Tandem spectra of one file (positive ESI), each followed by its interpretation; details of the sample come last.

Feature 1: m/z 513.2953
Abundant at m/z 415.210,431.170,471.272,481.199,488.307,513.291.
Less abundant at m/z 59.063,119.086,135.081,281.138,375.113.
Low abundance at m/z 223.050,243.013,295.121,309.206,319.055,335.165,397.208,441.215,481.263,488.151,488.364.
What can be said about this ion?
By mass alone: 135.081 C9H11O+, 119.086 C9H11+. No formula scored well. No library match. It comes off at 78 s.

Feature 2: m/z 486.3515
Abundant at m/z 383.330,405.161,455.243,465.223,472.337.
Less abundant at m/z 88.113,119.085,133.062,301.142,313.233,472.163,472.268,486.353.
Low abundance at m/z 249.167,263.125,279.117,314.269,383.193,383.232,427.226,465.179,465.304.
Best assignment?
By mass alone: 119.085 C9H11+, 88.113 C5H14N+. No formula scored well. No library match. It comes off at 75 s.

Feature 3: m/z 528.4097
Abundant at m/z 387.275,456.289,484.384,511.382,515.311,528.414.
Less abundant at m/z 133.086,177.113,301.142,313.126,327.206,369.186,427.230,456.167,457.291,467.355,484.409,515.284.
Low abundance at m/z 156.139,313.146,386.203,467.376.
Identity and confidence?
Neutral losses: NH3 to 511.382. By mass alone: 156.139 C9H18NO+, 133.086 C6H13O3+. Possible markers: 133.086 (polyethylene glycol unit). No formula scored well. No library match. It comes off at 68 s.

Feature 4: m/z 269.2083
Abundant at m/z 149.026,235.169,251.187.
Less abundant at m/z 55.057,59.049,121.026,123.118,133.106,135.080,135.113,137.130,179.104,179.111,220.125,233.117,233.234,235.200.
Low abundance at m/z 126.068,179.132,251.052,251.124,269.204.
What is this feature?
Tentative composition C14H30NaO3+. Another ion of the same compound would help confirm this. Some main peaks are unassigned, so the spectrum may be mixed. It comes off at 82 s.

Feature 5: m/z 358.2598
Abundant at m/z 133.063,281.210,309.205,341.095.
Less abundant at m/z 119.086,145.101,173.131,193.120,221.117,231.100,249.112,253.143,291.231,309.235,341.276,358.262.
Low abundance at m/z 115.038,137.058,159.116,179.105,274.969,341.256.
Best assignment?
Tentative composition C19H36NO5+. This scan alone may not settle the call. It comes off at 77 s.

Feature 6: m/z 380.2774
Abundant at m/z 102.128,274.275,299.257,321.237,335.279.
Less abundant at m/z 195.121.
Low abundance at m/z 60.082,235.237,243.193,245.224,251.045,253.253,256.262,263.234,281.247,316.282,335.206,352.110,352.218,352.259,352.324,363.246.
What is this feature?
Tentative composition C22H38NO4+. This scan alone may not settle the call. It comes off at 70 s.

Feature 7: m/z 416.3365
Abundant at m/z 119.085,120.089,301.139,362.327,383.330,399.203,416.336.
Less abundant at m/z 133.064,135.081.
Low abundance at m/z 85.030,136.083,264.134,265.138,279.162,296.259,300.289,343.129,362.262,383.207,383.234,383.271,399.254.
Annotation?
By mass alone: 135.081 C9H11O+, 119.085 C9H11+. No formula scored well. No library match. It comes off at 65 s.

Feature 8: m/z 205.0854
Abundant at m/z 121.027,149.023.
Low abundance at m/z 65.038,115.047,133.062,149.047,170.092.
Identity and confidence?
Ion formula C12H13O3+; adduct and structure open. This scan alone may not settle the call. It comes off at 71 s.
Ranked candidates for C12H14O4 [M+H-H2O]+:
- Diethyl phthalate, CCOC(=O)c1ccccc1C(=O)OCC (0.27)
- Monobutyl phthalate, CCCCOC(=O)c1ccccc1C(=O)O (0.04)
- something else (0.69)
Peak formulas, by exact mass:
- 149.023: C8H5O3+

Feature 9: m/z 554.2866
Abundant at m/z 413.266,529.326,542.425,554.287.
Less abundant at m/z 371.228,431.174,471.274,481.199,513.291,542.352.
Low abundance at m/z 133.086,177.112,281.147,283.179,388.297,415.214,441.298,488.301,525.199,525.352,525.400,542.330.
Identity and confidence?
Neutral losses: C2H8NO4P to 413.266. By mass alone: 133.086 C6H13O3+. No formula scored well. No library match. It comes off at 78 s.

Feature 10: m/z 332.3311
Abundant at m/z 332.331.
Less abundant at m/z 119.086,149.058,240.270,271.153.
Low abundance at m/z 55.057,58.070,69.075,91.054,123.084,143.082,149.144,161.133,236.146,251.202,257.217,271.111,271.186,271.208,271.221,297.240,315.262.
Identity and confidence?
Tentative composition C23H42N+. It comes off at 79 s.

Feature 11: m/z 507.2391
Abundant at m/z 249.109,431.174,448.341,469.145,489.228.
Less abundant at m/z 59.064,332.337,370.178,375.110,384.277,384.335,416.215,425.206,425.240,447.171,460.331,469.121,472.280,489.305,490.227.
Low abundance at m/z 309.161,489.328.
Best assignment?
Neutral losses: H2O to 489.228. No formula scored well. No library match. It comes off at 81 s.

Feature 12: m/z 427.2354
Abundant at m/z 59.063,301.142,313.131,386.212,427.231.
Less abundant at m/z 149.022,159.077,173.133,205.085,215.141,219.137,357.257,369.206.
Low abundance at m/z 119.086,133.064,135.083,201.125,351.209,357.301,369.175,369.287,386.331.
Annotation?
By mass alone: 173.133 C13H17+, 119.086 C9H11+. No formula scored well. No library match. It comes off at 68 s.

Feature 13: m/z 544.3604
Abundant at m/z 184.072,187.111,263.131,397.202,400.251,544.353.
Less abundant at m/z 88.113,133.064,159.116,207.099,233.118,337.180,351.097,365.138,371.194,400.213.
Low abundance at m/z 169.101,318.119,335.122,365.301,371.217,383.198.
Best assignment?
By mass alone: 169.101 C13H13+, 159.116 C12H15+. No formula scored well. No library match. It comes off at 63 s.

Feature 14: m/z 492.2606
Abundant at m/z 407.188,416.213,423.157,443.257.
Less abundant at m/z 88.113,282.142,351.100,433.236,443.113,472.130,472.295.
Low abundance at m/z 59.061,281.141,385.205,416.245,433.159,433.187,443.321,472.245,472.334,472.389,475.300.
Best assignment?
By mass alone: 88.113 C5H14N+, 59.061 C2H7N2+. No formula scored well. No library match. It comes off at 58 s.

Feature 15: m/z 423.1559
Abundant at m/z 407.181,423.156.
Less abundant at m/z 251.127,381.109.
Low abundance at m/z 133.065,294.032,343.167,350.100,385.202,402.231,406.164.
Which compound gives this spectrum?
Tentative composition C23H28KO5+. Another ion of the same compound would help confirm this. It comes off at 57 s.

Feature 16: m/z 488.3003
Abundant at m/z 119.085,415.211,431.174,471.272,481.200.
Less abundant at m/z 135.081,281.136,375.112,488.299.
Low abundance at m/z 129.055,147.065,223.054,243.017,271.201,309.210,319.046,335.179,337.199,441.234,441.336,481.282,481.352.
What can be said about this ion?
Neutral losses: NH3 to 471.272. By mass alone: 135.081 C9H11O+, 119.085 C9H11+. No formula scored well. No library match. It comes off at 78 s.

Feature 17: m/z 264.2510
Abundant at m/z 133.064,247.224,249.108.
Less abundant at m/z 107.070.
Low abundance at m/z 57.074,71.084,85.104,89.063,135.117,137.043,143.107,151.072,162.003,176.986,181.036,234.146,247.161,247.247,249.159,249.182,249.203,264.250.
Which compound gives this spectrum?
Neutral losses: NH3 to 247.224. No formula scored well. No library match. It comes off at 74 s.

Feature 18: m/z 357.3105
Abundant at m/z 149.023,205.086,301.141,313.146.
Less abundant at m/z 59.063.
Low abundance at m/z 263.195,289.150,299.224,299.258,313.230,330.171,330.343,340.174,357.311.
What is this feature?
Tentative composition C20H41N2O3+. Some main peaks are unassigned, so the spectrum may be mixed. It comes off at 68 s.

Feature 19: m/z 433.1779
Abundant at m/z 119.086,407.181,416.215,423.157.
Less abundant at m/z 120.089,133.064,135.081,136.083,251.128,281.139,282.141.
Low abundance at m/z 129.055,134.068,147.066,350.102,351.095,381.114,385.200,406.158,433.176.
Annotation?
By mass alone: 135.081 C9H11O+, 119.086 C9H11+. No formula scored well. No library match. It comes off at 57 s.

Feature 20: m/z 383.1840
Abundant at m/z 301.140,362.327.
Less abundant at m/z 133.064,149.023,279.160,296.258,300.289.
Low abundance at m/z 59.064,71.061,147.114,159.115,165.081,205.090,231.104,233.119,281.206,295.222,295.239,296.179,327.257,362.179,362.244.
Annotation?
Tentative composition C23H27O5+. This scan alone may not settle the call. Some main peaks are unassigned, so the spectrum may be mixed. It comes off at 64 s.

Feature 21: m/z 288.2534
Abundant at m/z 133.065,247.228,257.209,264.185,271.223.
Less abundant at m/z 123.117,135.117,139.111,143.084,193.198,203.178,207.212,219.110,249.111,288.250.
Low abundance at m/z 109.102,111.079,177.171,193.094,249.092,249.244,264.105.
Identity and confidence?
Tentative composition C16H34NO3+. It comes off at 74 s.

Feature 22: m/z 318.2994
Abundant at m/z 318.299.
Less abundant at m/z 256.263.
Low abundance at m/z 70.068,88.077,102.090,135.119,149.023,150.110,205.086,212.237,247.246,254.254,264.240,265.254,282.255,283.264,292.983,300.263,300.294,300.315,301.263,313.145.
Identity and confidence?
Ion C18H40NO3+, likely [M+H]+ of C18H39NO3; structure open. It comes off at 62 s.
Peak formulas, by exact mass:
- 318.299: C18H40NO3+ precursor
- 283.264: C18H35O2+
- 265.254: C18H33O+
- 256.263: C16H34NO+

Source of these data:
Organism: Mus musculus
Run details: material: retinal tissue; genotype: Abca1/Abcg1 double knockout, rod specific; time: 1 year old
Project: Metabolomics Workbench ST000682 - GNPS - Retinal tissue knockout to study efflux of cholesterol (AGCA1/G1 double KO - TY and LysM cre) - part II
Tags: Metabolomics Workbench, ST000682, MS analysis
